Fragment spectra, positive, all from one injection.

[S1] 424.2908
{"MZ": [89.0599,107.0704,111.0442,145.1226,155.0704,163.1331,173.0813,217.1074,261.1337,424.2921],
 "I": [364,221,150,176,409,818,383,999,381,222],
 "annotation": ["C4H9O2+","C4H11O3+","C6H7O2+","C8H17O2+","C8H11O3+","C8H19O3+","C8H13O4+","C10H17O5+","","C20H42NO8+ (precursor)"]}
ID: [M+NH4]+ of C20H38O8; a weak lead is CCCCOCCOCCOC(=O)CCCCC(=O)OCCOCCOCC or something close to it. RT 7.9 min.

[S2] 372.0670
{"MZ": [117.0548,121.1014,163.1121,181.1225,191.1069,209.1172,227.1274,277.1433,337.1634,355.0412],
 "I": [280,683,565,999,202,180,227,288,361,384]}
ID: Mass differences fit NH3 to 355.0412. Fragments with one fitting formula: 163.1121 C11H15O+, 121.1014 C9H13+, 117.0548 C5H9O3+. Formula candidates: C15H19NO6PS+ (81% of fragment height); C16H19ClNO5S+ (81% of fragment height). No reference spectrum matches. RT 7.9 min.

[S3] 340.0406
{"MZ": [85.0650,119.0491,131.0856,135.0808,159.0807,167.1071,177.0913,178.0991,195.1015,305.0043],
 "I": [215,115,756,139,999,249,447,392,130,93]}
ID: Fragments with one fitting formula: 135.0808 C9H11O+, 131.0856 C10H11+, 85.0650 C5H9O+. Formula candidates: C15H15ClNO4S+ (94% of fragment height). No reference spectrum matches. RT 7.9 min.

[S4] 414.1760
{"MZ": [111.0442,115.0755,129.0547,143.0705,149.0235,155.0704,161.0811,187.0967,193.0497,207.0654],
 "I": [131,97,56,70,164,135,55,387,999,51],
 "annotation": ["C6H7O2+","C6H11O2+","C6H9O3+","C7H11O3+","C8H5O3+","C8H11O3+","C7H13O4+","C9H15O4+","C10H9O4+","C11H11O4+"]}
ID: C19H28NO9+; most likely C19H24O9 as [M+NH4]+. No structure assigned. RT 8.0 min.

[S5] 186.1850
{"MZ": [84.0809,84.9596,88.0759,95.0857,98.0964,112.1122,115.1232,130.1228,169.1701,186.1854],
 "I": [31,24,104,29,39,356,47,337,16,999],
 "annotation": ["C5H10N+","","C4H10NO+","C7H11+","C6H12N+","C7H14N+","","C7H16NO+","","C11H24NO+ (precursor)"]}
ID: C11H24NO+; most likely C11H23NO as [M+H]+. No structure assigned. RT 8.0 min.

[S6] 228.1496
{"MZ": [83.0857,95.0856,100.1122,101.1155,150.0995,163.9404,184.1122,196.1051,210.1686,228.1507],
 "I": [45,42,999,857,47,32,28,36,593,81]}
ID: Best ion formula, uncertain: C14H18N3+. A better scan would help confirm this. RT 8.0 min.

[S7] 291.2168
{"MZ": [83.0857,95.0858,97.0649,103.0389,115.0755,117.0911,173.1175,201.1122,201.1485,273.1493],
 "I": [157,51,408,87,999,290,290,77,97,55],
 "annotation": ["C6H11+","C7H11+","C6H9O+","C4H7O3+","C6H11O2+","C6H13O2+","C9H17O3+","","C11H21O3+",""]}
ID: Best ion formula, uncertain: C15H31O5+. RT 8.0 min.

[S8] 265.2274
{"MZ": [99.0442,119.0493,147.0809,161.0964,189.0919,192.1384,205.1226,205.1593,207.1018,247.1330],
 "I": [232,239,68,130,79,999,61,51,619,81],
 "annotation": ["","C8H7O+","","","","C12H18NO+","","C14H21O+","",""]}
ID: Best ion formula, uncertain: C16H29N2O+. This spectrum alone may not be enough to confirm it. RT 8.0 min.

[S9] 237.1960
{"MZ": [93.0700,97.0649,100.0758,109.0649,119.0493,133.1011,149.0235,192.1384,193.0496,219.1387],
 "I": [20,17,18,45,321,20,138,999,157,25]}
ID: Mass differences fit C2H7N to 192.1384. Formula candidates: C14H25N2O+ (74% of fragment height). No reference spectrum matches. RT 8.1 min.

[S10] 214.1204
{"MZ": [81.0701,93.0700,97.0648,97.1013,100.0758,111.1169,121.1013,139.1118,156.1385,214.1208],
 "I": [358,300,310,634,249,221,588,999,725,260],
 "annotation": ["C6H9+","C7H9+","C6H9O+","C7H13+","C5H10NO+","C8H15+","C9H13+","C9H15O+","","C12H17NNaO+ (precursor)"]}
ID: Best ion formula, uncertain: C12H17NNaO+. A better scan would help confirm this. RT 8.1 min.

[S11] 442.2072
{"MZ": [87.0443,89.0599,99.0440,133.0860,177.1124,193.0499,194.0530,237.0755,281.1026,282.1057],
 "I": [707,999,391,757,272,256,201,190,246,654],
 "annotation": ["C4H7O2+","C4H9O2+","C5H7O2+","C6H13O3+","C8H17O4+","C10H9O4+","","C12H13O5+","C14H17O6+",""]}
ID: Best ion formula, uncertain: C21H32NO9+. RT 8.1 min.

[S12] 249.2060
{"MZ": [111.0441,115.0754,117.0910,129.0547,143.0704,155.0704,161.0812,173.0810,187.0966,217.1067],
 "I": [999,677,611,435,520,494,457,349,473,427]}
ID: C13H29O4+; most likely C13H28O4 as [M+H]+. No structure assigned. RT 8.1 min.

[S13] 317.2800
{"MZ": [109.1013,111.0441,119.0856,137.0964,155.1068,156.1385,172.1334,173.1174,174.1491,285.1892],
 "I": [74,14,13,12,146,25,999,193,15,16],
 "annotation": ["C8H13+","","","","C9H15O2+","","C9H18NO2+","C9H17O3+","",""]}
ID: Best ion formula, uncertain: C17H37N2O3+. Another ion of the same compound would help confirm this. RT 8.1 min.

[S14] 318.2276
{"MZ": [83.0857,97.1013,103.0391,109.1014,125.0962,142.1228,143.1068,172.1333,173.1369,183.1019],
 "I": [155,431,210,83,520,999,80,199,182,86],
 "annotation": ["C6H11+","C7H13+","C4H7O3+","C8H13+","C8H13O+","C8H16NO+","C8H15O2+","C9H18NO2+","",""]}
ID: Best ion formula, uncertain: C16H32NO5+. RT 8.2 min.

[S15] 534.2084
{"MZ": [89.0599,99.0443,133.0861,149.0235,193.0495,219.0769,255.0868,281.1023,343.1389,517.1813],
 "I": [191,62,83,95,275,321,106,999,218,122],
 "annotation": ["C4H9O2+","C5H7O2+","C6H13O3+","C8H5O3+","C10H9O4+","C11H11N2O3+","C12H15O6+","C14H17O6+","C16H23O8+","C25H29N2O10+"]}
ID: Best ion formula, uncertain: C25H32N3O10+. RT 8.2 min.

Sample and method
Source given for the study: environmental samples
MS platform: Q Exactive
Study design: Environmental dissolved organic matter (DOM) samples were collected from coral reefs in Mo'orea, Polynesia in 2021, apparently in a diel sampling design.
Material: reef water dissolved organic matter
Setting: coral reef
Title: Moorea2021 Diel PearlJam Recharge
Repository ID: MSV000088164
